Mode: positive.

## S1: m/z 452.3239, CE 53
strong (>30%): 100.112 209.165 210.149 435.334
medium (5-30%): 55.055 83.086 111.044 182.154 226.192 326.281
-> By mass alone: 111.044 C6H7O2+, 100.112 C6H14N+, 83.086 C6H11+, 55.055 C4H7+. Observed at 1853 s.

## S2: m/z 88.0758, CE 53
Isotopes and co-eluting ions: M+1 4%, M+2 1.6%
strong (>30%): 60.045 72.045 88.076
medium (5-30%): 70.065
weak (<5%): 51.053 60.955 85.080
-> Best ion formula, uncertain: C4H10NO+. This spectrum alone may not be enough to confirm it. Estimated probability 0.64. Observed at 1851 s.
Fragment ions: 88.076: C4H10NO+ precursor | 72.045: C3H6NO+ (loss of CH4) | 70.065: C4H8N+ (loss of H2O) | 60.045: C2H6NO+ (loss of C2H4)

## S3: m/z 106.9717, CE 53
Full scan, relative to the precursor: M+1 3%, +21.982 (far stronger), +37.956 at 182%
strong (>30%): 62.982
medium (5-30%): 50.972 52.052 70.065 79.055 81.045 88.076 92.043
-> Neutral losses: CO2 to 62.982. Observed at 1855 s.

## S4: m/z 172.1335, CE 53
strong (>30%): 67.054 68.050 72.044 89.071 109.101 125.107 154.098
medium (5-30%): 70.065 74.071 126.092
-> Ion formula C9H18NO2+; adduct and structure open. Estimated probability 0.97. The spectrum may be mixed. Observed at 1857 s.
Possible structures for C9H17NO2 [M+H]+ (probability): gabapentin, NCC1(CC(=O)O)CCCCC1 0.26 | none of these 0.74
Fragment ions: 126.092: C7H12NO+ (loss of C2H6O) | 109.101: C8H13+ (loss of CH5NO2) | 72.044: C3H6NO+ (loss of C6H12O) | 70.065: C4H8N+ (loss of C5H10O2) | 68.050: C4H6N+ (loss of C5H12O2) | 67.054: C5H7+ (loss of C4H11NO2)

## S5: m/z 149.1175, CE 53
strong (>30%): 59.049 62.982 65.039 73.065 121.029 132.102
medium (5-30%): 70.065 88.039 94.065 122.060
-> By mass alone: 73.065 C4H9O+, 70.065 C4H8N+, 59.049 C3H7O+. Possible markers: 70.065 (proline immonium). The spectrum may be mixed. Observed at 1857 s.

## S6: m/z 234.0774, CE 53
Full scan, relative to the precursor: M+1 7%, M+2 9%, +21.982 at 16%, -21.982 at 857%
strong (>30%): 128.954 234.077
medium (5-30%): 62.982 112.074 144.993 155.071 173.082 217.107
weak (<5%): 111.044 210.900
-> Best ion formula, uncertain: C7H17NNaO4S+. Some main peaks are unassigned, so the spectrum may be mixed. Observed at 1855 s.

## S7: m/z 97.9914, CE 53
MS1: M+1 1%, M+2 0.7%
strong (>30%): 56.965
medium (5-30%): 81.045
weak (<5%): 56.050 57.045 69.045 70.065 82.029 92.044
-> Likely inorganic or metal-containing ion. Estimated probability 0.80. Observed at 1852 s.

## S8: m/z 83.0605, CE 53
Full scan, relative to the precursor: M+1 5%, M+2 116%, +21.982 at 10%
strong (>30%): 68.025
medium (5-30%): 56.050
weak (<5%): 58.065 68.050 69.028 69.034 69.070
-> Ion C4H7N2+, likely [M+H]+ of C4H6N2; structure open. Some main peaks are unassigned, so the spectrum may be mixed. Observed at 1848 s.

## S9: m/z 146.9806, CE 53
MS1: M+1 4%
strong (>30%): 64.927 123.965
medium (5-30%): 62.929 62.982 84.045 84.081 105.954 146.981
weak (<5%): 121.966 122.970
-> Likely inorganic or metal-containing ion. Estimated probability 0.80. Observed at 1854 s.

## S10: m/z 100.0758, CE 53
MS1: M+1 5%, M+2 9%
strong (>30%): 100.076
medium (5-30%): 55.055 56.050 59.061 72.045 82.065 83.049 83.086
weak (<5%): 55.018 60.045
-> Ion C5H10NO+, likely [M+H]+ of C5H9NO; structure open. Estimated probability 0.80. Observed at 1857 s.
Fragment ions: 100.076: C5H10NO+ precursor | 83.049: C5H7O+ (loss of NH3) | 82.065: C5H8N+ (loss of H2O) | 72.045: C3H6NO+ (loss of C2H4) | 60.045: C2H6NO+ (loss of C3H4) | 56.050: C3H6N+ (loss of C2H4O) | 55.055: C4H7+ (loss of CH3NO) | 55.018: C3H3O+ (loss of C2H7N)

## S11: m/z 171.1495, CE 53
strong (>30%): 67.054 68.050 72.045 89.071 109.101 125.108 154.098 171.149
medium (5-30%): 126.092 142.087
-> Best ion formula, uncertain: C9H19N2O+. Estimated probability 0.89. The spectrum may be mixed. Observed at 1855 s.
Fragment ions: 171.149: C9H19N2O+ precursor | 126.092: C7H12NO+ (loss of C2H7N) | 125.108: C7H13N2+ (loss of C2H6O) | 109.101: C8H13+ (loss of CH6N2O) | 89.071: C3H9N2O+ (loss of C6H10) | 72.045: C3H6NO+ (loss of C6H13N) | 68.050: C4H6N+ (loss of C5H13NO) | 67.054: C5H7+ (loss of C4H12N2O)

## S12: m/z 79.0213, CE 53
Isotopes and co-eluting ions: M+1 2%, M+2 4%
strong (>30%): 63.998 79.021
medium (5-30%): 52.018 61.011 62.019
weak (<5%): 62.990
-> [M+H]+ of C2H6OS; probably Dimethyl sulfoxide, C[S+](C)[O-] or a near isomer. Estimated probability 0.78. Observed at 1856 s.
Possible structures for C2H6OS [M+H]+ (probability): Dimethyl sulfoxide, C[S+](C)[O-] 0.39 | none of these 0.61
Fragment ions: 79.021: C2H7OS+ precursor | 61.011: C2H5S+ (loss of H2O)

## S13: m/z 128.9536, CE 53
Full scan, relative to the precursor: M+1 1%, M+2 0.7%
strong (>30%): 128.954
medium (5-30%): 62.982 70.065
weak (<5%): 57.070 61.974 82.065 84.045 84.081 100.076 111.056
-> No annotation. Observed at 1851 s.

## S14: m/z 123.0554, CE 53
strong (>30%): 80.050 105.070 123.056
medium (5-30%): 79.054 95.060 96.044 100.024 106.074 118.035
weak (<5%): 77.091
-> Ion formula C6H7N2O+; adduct and structure open. The spectrum may be mixed. Observed at 1849 s.

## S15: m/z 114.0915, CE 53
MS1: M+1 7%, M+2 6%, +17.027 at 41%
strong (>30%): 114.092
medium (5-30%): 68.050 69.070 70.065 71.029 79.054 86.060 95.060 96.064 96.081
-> Ion formula C6H12NO+; adduct and structure open. Observed at 1857 s.

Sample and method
Organism listed for the study: Mus musculus
Instrument: Thermo Q Exactive Orbitrap
Run details: material: Feces; chromatography: HILIC; Merck SeQuant ZIC-pHILIC (150 x 2.1mm,5um)
Study: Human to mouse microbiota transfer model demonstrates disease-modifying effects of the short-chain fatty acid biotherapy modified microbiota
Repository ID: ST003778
